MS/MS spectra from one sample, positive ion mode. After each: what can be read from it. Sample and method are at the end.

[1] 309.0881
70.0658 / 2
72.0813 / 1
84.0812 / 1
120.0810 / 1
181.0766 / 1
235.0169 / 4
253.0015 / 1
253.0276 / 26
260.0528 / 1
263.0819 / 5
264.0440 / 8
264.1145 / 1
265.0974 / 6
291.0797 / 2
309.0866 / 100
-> Mass differences fit CO2 to 265.0974, CH2O2 to 263.0819. By mass alone: 84.0812 C5H10N+, 70.0658 C4H8N+. RT 343 s.

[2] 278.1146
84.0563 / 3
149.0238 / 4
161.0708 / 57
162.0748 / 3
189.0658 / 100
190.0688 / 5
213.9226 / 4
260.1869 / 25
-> Candidate ion formulas, none certain: C13H16N3O4+ (61% of fragment height). RT 341 s.

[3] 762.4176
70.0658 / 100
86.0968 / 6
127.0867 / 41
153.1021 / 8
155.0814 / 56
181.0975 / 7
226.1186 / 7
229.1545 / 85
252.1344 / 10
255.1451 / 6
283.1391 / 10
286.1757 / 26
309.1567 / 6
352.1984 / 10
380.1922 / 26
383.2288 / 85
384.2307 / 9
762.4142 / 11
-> By mass alone: 127.0867 C6H11N2O+, 86.0968 C5H12N+, 70.0658 C4H8N+. RT 341 s.

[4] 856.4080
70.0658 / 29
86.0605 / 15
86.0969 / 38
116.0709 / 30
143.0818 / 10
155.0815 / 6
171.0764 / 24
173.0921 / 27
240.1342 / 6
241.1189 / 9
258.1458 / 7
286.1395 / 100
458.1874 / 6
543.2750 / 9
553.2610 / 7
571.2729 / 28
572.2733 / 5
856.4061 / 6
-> By mass alone: 173.0921 C7H13N2O3+, 171.0764 C7H11N2O3+, 116.0709 C5H10NO2+, 86.0969 C5H12N+, 86.0605 C4H8NO+, 70.0658 C4H8N+. RT 344 s.

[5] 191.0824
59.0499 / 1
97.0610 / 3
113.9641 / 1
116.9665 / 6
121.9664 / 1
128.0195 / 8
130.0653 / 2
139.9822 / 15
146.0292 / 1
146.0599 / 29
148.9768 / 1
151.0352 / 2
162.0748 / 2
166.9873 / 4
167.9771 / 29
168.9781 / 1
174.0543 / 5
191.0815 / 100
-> Tentative composition C10H11N2O2+. This spectrum alone may not be enough to confirm it. RT 342 s.

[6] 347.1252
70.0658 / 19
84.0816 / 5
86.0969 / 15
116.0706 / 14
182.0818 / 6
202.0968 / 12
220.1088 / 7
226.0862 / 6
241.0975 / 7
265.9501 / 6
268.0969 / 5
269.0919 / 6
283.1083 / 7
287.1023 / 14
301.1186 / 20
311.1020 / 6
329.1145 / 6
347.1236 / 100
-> Mass differences fit H2O to 329.1145, CH2O2 to 301.1186, CH2O2 + H2O to 283.1083. Candidate ion formulas, none certain: C17H19N2O6+ (90% of fragment height). Top candidate: [M+H]+ of C17H18N2O6. If C17H19N2O6+: assigned ions: 329.1145 C17H17N2O5+, 311.1020 C17H15N2O4+, 301.1186 C16H17N2O4+, 287.1023 C15H15N2O4+, 283.1083 C16H15N2O3+, 269.0919 C15H13N2O3+, 268.0969 C16H14NO3+, 241.0975 C14H13N2O2+, 226.0862 C14H12NO2+, 182.0818 C9H12NO3+, 116.0706 C5H10NO2+, 86.0969 C5H12N+, 84.0816 C5H10N+, 70.0658 C4H8N+. RT 343 s.

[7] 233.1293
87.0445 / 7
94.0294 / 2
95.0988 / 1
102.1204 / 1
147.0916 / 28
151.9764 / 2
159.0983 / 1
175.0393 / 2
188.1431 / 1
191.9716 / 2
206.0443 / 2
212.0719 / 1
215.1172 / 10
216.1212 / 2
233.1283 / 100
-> Likely formula C13H16N2O2 ([M+H]+, ion C13H17N2O2+). Confidence 0.73. RT 341 s.
Chance of each structure for C13H16N2O2 [M+H]+: 3-(2-ethylbenzimidazol-1-yl)-2-methylpropanoic acid, CCc1nc2ccccc2n1CC(C)C(=O)O (0.07); CCCn1c(C)cc(C=C(C#N)C(=O)O)c1C (0.04); O=C(CCCO)N1C=CCC1c1cccnc1 (in silico) (0.04); not listed (0.85)
Fragment ions: 87.0445: C4H7O2+ (loss of C9H10N2); 94.0294: C5H4NO+ (loss of C8H13NO); 147.0916: C9H11N2+ (loss of C4H6O2); 215.1172: C13H15N2O+ (loss of H2O); 233.1283: C13H17N2O2+ precursor

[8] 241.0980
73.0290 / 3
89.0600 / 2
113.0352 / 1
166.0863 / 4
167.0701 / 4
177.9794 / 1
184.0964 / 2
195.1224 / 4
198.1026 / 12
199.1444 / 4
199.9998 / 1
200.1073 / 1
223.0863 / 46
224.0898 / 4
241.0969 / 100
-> Mass differences fit H2O to 223.0863. Candidate ion formulas, none certain: C14H13N2O2+ (46% of fragment height). Top candidate: [M+H]+ of C14H12N2O2. If C14H13N2O2+: peaks explained: 223.0863 C14H11N2O+, 73.0290 C3H5O2+. RT 342 s.

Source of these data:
The study covers: Maribacter ulvicola strain DSM 15366, Algoriphagus sp. PR1, Zobellia uliginosa, Labrenzia sp. 011
Preparation in this study: Cultures in marine broth; SPE extraction eluted with 20, 50 and 100% methanol; analysed by high-resolution ESI LC-MS/MS.
Extract: SPE with methanol steps (20, 50, 100%)
Medium: marine broth
Title: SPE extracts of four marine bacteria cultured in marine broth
